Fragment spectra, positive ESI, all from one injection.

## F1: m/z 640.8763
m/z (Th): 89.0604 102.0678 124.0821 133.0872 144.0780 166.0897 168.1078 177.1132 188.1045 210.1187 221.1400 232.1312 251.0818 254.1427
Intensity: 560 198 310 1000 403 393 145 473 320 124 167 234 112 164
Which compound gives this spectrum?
Unassigned. Eluted at 296 s.

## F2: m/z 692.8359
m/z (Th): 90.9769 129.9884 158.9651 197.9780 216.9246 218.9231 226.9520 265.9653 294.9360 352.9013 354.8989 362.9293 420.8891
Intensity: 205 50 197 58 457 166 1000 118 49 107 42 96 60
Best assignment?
Likely inorganic or metal-containing ion. (p = 0.80). Eluted at 717 s.

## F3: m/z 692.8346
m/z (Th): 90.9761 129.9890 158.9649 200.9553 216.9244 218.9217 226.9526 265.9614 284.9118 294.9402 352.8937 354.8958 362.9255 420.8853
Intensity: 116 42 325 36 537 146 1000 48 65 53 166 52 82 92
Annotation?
Likely inorganic or metal-containing ion. (p = 0.80). Eluted at 647 s.

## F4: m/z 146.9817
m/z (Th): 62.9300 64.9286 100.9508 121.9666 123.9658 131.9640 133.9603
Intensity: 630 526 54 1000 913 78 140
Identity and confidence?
Likely inorganic or metal-containing ion. (p = 0.80). Eluted at 729 s.

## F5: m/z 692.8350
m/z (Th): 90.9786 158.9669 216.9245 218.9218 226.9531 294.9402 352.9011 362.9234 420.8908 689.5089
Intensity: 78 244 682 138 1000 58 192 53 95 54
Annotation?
Likely inorganic or metal-containing ion. (p = 0.80). Eluted at 615 s.

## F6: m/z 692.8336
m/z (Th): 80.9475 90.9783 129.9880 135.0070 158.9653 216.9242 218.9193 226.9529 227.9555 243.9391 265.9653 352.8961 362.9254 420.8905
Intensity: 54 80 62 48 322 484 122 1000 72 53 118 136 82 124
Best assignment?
Likely inorganic or metal-containing ion. (p = 0.80). Eluted at 684 s.

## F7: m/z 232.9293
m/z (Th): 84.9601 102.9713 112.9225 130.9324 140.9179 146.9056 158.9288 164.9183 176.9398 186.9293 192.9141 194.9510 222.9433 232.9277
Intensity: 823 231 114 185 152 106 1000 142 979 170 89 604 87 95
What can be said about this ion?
Likely inorganic or metal-containing ion. (p = 0.80). Eluted at 738 s.

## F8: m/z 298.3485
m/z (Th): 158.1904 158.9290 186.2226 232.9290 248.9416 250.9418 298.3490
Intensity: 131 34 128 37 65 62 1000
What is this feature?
Ion formula probably C20H44N+. Class: Organonitrogen compounds. (p = 0.88). Eluted at 414 s.
Peak formulas, by exact mass: 298.3490 = C20H44N+ (precursor); 186.2226 = C12H28N+ (loss of C8H16); 158.1904 = C10H24N+ (loss of C10H20)

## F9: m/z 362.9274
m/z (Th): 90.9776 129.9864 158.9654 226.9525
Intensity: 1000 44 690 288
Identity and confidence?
Likely inorganic or metal-containing ion. (p = 0.80). Eluted at 612 s.

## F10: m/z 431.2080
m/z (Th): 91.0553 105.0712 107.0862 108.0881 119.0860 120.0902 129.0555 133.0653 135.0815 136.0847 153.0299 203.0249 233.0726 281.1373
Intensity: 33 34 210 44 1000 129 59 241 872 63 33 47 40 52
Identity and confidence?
Ion formula probably C24H31O7+. (p = 0.58). Eluted at 344 s.
Peak formulas, by exact mass: 281.1373 = C15H21O5+ (loss of C9H10O2); 135.0815 = C9H11O+; 133.0653 = C9H9O+; 129.0555 = C6H9O3+; 119.0860 = C9H11+; 107.0862 = C8H11+

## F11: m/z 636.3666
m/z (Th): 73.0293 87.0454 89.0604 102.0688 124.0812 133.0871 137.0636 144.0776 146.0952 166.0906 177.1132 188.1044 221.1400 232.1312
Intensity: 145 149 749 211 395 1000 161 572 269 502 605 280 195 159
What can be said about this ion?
No annotation. Eluted at 296 s.

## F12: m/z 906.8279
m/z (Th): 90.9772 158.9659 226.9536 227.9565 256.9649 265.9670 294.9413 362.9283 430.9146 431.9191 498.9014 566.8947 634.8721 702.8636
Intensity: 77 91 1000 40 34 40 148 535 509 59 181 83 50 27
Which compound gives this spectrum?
Probably not a sample metabolite as such: salt cluster ion, C13H13O26Na14+. (p = 0.90). Eluted at 715 s.

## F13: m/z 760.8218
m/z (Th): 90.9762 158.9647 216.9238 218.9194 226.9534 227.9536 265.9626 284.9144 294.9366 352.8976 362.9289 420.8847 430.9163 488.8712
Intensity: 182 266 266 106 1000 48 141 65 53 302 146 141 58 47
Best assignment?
Probably not a sample metabolite as such: salt cluster ion, C10H10O20ClNa12+. (p = 0.74). Eluted at 677 s.

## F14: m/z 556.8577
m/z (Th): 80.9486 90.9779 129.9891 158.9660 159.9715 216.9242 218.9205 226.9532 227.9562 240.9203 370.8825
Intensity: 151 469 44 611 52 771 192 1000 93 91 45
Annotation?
Likely inorganic or metal-containing ion. (p = 0.80). Eluted at 630 s.

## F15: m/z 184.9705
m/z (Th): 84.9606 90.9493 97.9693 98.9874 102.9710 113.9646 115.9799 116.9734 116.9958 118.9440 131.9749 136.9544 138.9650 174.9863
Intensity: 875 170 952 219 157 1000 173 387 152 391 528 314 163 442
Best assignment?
Likely inorganic or metal-containing ion. (p = 0.80). Eluted at 750 s.

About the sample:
Mass spectrometer: impact
Method: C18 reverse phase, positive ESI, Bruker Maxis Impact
Run type: blank
Study: SEED Grants - - Fecal
